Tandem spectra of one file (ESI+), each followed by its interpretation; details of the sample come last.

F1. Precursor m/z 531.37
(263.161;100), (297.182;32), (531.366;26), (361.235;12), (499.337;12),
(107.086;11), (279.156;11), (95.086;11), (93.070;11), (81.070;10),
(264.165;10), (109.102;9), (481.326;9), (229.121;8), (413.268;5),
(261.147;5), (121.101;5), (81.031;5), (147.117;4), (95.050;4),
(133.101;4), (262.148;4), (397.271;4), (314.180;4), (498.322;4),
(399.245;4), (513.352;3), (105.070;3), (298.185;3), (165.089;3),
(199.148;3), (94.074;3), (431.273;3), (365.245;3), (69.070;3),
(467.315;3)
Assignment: Small ions: 109.102 C8H13+, 107.086 C8H11+, 95.086 C7H11+, 93.070 C7H9+, 81.070 C6H9+. RT 385 s.

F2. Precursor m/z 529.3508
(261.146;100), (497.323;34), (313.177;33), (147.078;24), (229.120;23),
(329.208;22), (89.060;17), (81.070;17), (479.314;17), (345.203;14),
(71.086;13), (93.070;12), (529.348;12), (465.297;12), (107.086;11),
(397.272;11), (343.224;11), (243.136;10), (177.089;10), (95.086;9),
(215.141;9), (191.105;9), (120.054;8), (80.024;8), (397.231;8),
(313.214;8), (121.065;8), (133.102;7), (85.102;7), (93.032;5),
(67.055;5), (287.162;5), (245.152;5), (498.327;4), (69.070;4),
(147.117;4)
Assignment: Small ions: 121.065 C8H9O+, 107.086 C8H11+, 95.086 C7H11+, 93.070 C7H9+, 89.060 C4H9O2+, 85.102 C6H13+, 81.070 C6H9+, 71.086 C5H11+. Often a marker: 89.060 (polyethylene glycol unit); isomers are possible. RT 386 s.

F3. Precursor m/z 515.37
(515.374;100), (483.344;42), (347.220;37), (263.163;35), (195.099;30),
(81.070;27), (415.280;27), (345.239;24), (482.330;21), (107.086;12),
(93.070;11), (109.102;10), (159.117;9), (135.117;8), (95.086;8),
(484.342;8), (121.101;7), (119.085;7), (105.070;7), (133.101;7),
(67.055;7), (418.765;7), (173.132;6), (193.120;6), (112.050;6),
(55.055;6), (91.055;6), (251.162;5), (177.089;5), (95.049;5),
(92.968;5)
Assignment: Small ions: 159.117 C12H15+, 119.085 C9H11+, 109.102 C8H13+, 107.086 C8H11+, 105.070 C8H9+, 95.086 C7H11+, 95.049 C6H7O+, 93.070 C7H9+, 91.055 C7H7+, 81.070 C6H9+, 67.055 C5H7+, 55.055 C4H7+. RT 386 s.

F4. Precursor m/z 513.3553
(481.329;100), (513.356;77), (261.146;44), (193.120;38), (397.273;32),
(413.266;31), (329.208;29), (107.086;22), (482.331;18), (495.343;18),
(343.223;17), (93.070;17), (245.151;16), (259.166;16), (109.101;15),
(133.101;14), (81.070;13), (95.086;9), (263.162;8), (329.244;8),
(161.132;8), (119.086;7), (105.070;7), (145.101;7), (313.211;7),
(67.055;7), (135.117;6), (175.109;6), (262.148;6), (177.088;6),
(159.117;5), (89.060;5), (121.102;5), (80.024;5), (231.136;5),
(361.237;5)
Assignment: Small ions: 161.132 C12H17+, 159.117 C12H15+, 119.086 C9H11+, 109.101 C8H13+, 107.086 C8H11+, 105.070 C8H9+, 95.086 C7H11+, 93.070 C7H9+, 89.060 C4H9O2+, 81.070 C6H9+, 67.055 C5H7+. RT 387 s.

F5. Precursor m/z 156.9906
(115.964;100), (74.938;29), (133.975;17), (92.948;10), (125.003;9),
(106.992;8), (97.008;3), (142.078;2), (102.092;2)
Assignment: Reads as inorganic or metal-containing ion. RT 388 s.

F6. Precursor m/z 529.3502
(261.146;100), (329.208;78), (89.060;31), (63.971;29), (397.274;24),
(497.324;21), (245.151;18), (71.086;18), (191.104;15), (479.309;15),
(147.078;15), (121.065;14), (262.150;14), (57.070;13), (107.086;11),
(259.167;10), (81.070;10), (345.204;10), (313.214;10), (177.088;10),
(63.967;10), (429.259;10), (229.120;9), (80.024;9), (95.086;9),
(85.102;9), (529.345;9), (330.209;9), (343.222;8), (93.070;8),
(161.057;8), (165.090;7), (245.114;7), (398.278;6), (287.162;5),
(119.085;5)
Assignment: Small ions: 121.065 C8H9O+, 107.086 C8H11+, 95.086 C7H11+, 93.070 C7H9+, 89.060 C4H9O2+, 85.102 C6H13+, 81.070 C6H9+, 71.086 C5H11+, 57.070 C4H9+. Often a marker: 89.060 (polyethylene glycol unit); isomers are possible. RT 389 s.

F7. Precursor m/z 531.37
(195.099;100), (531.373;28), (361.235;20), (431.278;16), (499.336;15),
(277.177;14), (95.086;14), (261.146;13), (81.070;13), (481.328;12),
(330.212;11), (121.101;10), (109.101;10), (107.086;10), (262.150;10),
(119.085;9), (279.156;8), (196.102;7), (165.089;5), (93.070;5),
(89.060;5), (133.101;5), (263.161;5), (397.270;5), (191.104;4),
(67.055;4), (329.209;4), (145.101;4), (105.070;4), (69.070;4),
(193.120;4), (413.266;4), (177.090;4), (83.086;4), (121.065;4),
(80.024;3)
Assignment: Small ions: 119.085 C9H11+, 109.101 C8H13+, 107.086 C8H11+, 95.086 C7H11+, 93.070 C7H9+, 89.060 C4H9O2+, 81.070 C6H9+. RT 389 s.

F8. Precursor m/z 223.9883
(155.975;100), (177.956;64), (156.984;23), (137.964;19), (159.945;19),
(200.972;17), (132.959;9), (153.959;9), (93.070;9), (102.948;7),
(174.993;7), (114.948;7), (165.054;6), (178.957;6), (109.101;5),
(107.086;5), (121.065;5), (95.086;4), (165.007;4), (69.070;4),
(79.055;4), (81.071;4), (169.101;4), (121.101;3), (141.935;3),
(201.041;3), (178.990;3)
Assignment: Reads as inorganic or metal-containing ion. RT 391 s.

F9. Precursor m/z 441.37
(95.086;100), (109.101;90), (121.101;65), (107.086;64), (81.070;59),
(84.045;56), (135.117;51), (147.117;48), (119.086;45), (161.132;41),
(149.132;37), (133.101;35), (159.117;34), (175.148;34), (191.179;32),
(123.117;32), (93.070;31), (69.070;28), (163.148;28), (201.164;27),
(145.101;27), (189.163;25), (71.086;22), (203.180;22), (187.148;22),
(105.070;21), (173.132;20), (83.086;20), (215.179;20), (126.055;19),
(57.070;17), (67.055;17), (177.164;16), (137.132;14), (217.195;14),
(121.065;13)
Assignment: Small ions: 173.132 C13H17+, 163.148 C12H19+, 161.132 C12H17+, 159.117 C12H15+, 149.132 C11H17+, 137.132 C10H17+, 126.055 C6H8NO2+, 123.117 C9H15+, 121.065 C8H9O+, 119.086 C9H11+, 109.101 C8H13+, 107.086 C8H11+, 105.070 C8H9+, 95.086 C7H11+, 93.070 C7H9+, 84.045 C4H6NO+, 83.086 C6H11+, 81.070 C6H9+, 71.086 C5H11+, 69.070 C5H9+, 57.070 C4H9+. Often a marker: 84.045 (glutamate or glutamine fragment); isomers are possible. RT 391 s.

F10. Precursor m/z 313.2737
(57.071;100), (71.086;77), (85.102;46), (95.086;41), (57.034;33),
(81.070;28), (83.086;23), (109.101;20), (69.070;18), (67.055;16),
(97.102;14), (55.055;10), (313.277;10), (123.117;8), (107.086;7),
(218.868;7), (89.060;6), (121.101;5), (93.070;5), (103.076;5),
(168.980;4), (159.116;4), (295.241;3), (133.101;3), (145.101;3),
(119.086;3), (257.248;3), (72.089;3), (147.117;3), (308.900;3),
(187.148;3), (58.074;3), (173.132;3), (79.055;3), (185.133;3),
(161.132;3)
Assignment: Small ions: 123.117 C9H15+, 109.101 C8H13+, 107.086 C8H11+, 97.102 C7H13+, 95.086 C7H11+, 89.060 C4H9O2+, 85.102 C6H13+, 83.086 C6H11+, 81.070 C6H9+, 71.086 C5H11+, 69.070 C5H9+, 67.055 C5H7+. RT 391 s.

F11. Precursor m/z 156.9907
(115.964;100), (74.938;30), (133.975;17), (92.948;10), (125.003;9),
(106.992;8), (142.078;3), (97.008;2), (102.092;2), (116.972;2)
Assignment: Reads as inorganic or metal-containing ion. RT 392 s.

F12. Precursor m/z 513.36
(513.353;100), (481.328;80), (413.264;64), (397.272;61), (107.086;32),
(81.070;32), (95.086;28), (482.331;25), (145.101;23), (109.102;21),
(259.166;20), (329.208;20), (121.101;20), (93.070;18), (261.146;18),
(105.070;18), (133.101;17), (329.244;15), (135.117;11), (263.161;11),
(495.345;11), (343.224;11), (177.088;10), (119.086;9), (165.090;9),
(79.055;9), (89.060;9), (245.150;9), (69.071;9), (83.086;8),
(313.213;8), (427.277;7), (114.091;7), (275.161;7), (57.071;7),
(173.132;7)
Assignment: Small ions: 173.132 C13H17+, 119.086 C9H11+, 114.091 C6H12NO+, 109.102 C8H13+, 107.086 C8H11+, 105.070 C8H9+, 95.086 C7H11+, 93.070 C7H9+, 89.060 C4H9O2+, 83.086 C6H11+, 81.070 C6H9+, 79.055 C6H7+, 69.071 C5H9+, 57.071 C4H9+. RT 392 s.

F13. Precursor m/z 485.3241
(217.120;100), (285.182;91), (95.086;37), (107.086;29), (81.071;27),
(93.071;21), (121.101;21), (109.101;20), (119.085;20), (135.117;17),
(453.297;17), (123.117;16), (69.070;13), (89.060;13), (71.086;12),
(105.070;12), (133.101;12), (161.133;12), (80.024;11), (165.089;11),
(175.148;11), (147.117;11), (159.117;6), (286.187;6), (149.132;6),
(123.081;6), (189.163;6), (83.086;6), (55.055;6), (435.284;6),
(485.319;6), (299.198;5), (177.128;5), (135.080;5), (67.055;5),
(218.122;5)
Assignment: Small ions: 161.133 C12H17+, 159.117 C12H15+, 149.132 C11H17+, 135.080 C9H11O+, 123.117 C9H15+, 123.081 C8H11O+, 119.085 C9H11+, 109.101 C8H13+, 107.086 C8H11+, 105.070 C8H9+, 95.086 C7H11+, 93.071 C7H9+, 89.060 C4H9O2+, 83.086 C6H11+, 81.071 C6H9+, 71.086 C5H11+, 69.070 C5H9+, 67.055 C5H7+. RT 392 s.

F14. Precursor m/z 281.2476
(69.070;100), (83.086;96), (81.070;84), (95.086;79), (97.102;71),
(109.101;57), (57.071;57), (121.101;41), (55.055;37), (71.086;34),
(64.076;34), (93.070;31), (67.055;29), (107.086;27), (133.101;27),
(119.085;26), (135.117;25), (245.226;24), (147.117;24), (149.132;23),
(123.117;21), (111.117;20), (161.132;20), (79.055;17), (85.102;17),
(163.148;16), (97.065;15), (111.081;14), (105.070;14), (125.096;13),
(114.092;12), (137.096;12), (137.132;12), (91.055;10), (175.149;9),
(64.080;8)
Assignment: Small ions: 163.148 C12H19+, 149.132 C11H17+, 137.096 C9H13O+, 125.096 C8H13O+, 123.117 C9H15+, 111.117 C8H15+, 111.081 C7H11O+, 109.101 C8H13+, 107.086 C8H11+, 97.102 C7H13+, 97.065 C6H9O+, 95.086 C7H11+, 93.070 C7H9+, 85.102 C6H13+, 83.086 C6H11+, 81.070 C6H9+, 79.055 C6H7+, 71.086 C5H11+, 69.070 C5H9+, 67.055 C5H7+. RT 392 s.

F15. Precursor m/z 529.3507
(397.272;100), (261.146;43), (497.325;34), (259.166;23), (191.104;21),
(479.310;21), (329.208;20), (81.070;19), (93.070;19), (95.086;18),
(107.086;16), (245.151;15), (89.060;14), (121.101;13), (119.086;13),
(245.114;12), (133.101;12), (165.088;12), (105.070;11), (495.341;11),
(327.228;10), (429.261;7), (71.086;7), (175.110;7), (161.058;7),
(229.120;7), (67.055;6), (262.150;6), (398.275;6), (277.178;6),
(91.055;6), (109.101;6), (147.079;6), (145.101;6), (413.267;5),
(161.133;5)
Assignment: Small ions: 161.133 C12H17+, 119.086 C9H11+, 109.101 C8H13+, 107.086 C8H11+, 105.070 C8H9+, 95.086 C7H11+, 93.070 C7H9+, 91.055 C7H7+, 89.060 C4H9O2+, 81.070 C6H9+, 71.086 C5H11+, 67.055 C5H7+. RT 393 s.

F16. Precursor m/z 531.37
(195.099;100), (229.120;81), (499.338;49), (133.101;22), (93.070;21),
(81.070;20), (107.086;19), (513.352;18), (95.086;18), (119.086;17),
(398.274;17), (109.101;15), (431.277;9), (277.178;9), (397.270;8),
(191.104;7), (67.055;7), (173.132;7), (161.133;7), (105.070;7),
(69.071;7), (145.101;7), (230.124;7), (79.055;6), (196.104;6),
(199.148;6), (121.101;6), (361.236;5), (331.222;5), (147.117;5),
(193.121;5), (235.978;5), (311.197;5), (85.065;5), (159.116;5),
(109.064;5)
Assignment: Small ions: 173.132 C13H17+, 161.133 C12H17+, 119.086 C9H11+, 109.101 C8H13+, 107.086 C8H11+, 105.070 C8H9+, 95.086 C7H11+, 93.070 C7H9+, 81.070 C6H9+, 79.055 C6H7+, 69.071 C5H9+, 67.055 C5H7+. RT 393 s.

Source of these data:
Source: Euphorbiaceae
Acquired on: Q-Exactive Plus
Study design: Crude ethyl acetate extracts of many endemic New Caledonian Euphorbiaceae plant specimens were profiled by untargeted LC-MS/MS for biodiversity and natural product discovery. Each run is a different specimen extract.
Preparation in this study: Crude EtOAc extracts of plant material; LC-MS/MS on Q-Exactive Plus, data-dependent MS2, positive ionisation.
Setting: New Caledonia
Extract: ethyl acetate
Material: plant crude extract
Method: Q-Exactive Plus, ddMS2, positive mode
Study: New Caledonian Euphorbiaceae part2
MassIVE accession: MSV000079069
